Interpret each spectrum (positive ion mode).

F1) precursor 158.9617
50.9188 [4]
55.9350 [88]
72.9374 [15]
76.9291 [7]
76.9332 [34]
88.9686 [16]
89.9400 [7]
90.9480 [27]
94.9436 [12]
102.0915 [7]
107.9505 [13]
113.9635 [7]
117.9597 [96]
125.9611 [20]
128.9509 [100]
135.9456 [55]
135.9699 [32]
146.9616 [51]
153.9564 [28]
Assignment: Likely inorganic or metal-containing ion. Estimated probability 0.80. Elutes at 319 s.

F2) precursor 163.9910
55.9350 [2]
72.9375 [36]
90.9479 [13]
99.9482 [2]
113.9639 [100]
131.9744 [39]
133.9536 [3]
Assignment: Likely inorganic or metal-containing ion. Estimated probability 0.80. Elutes at 320 s.

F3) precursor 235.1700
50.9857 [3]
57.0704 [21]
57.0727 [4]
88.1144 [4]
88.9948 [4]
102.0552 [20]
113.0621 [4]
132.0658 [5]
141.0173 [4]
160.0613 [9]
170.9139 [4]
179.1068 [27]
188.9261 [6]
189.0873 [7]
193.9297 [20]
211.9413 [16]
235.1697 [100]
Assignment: Tentatively 3,5-Ditert-butyl-4-hydroxybenzaldehyde, CC(C)(C)c1cc(C=O)cc(C(C)(C)C)c1O or a related isomer (C15H22O2, [M+H]+). Elutes at 322 s.

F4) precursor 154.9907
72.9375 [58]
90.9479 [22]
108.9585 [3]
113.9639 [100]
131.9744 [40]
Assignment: Likely inorganic or metal-containing ion. Estimated probability 0.80. Elutes at 326 s.

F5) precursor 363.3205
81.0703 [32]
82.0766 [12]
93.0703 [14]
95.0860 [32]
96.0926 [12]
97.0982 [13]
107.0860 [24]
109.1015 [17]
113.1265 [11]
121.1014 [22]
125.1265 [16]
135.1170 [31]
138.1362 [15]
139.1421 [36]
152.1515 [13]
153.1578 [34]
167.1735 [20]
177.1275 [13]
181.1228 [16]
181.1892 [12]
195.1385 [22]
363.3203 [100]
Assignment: Small ions: 135.1170 C10H15+, 121.1014 C9H13+, 109.1015 C8H13+, 107.0860 C8H11+, 95.0860 C7H11+, 93.0703 C7H9+, 81.0703 C6H9+. Formula: undetermined. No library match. Elutes at 349 s.

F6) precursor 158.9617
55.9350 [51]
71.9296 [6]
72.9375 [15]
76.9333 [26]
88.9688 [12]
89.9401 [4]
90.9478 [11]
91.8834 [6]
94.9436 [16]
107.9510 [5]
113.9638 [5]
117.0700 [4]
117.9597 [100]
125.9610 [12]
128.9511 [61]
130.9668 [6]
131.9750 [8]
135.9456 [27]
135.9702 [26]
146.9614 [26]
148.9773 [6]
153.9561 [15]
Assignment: Likely inorganic or metal-containing ion. Estimated probability 0.80. Elutes at 349 s.

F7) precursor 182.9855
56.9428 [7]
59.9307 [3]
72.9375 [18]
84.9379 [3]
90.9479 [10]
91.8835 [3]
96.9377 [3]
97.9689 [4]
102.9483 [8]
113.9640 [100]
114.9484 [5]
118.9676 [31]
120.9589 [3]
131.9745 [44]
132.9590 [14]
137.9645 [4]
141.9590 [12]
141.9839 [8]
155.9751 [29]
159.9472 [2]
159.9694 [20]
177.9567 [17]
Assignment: Likely inorganic or metal-containing ion. Estimated probability 0.80. Elutes at 351 s.

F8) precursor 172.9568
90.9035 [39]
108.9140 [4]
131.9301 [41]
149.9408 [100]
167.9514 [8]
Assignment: Likely inorganic or metal-containing ion. Estimated probability 0.80. Elutes at 351 s.

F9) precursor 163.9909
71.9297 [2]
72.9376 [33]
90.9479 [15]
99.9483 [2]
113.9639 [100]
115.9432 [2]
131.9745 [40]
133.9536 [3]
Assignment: Likely inorganic or metal-containing ion. Estimated probability 0.80. Elutes at 352 s.

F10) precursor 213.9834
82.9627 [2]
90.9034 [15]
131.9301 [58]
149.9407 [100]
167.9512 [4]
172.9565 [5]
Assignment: Likely inorganic or metal-containing ion. Estimated probability 0.80. Elutes at 353 s.

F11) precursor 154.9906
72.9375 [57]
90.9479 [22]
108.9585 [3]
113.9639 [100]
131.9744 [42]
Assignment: Likely inorganic or metal-containing ion. Estimated probability 0.80. Elutes at 358 s.

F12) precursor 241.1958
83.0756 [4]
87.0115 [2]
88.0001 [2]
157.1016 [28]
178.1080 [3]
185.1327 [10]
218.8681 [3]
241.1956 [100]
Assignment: Best ion formula, uncertain: C18H25+. Estimated probability 0.80. Elutes at 360 s.
Fragment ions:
- 241.1956 C18H25+ (precursor)
- 185.1327 C14H17+
- 157.1016 C12H13+

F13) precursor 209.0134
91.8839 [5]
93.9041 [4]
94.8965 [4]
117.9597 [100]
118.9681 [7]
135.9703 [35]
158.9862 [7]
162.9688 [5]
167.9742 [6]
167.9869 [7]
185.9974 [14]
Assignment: Likely inorganic or metal-containing ion. Estimated probability 0.80. Elutes at 365 s.

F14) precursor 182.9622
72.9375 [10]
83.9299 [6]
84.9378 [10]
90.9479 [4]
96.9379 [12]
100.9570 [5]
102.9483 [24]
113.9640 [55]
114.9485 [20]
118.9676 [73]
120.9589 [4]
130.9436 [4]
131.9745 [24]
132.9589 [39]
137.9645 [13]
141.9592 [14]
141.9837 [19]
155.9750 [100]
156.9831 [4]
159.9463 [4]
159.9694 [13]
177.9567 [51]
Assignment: Likely inorganic or metal-containing ion. Estimated probability 0.80. Elutes at 366 s.

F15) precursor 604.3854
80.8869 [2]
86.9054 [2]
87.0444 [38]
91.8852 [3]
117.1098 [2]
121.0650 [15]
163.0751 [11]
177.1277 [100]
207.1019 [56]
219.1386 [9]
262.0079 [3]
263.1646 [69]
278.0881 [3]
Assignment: [M+NH4]+ of C34H50O8, probably Cc1cc(CCC(=O)OCCOCCOCCOC(=O)CCc2cc(C)c(O)c(C(C)(C)C)c2)cc(C(C)(C)C)c1O. Estimated probability 0.85. Elutes at 368 s.
Ranked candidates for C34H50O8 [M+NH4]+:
- Cc1cc(CCC(=O)OCCOCCOCCOC(=O)CCc2cc(C)c(O)c(C(C)(C)C)c2)cc(C(C)(C)C)c1O, p=0.85
- something else, p=0.15
Fragment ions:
- 263.1646 C16H23O3+
- 219.1386 C14H19O2+
- 207.1019 C12H15O3+
- 177.1277 C12H17O+
- 163.0751 C10H11O2+
- 121.0650 C8H9O+
- 87.0444 C4H7O2+

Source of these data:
Sample origin: Homo sapiens
Acquired on: Q Exactive
Study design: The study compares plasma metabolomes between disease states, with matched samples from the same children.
Material: blood plasma
Method: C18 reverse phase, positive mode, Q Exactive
Clinical group: other illness (unspecified)
Extract: methanol-water 4:1
Dataset: Kawasaki Disease - Blood Plasma - Untargeted LC-MS
Keywords: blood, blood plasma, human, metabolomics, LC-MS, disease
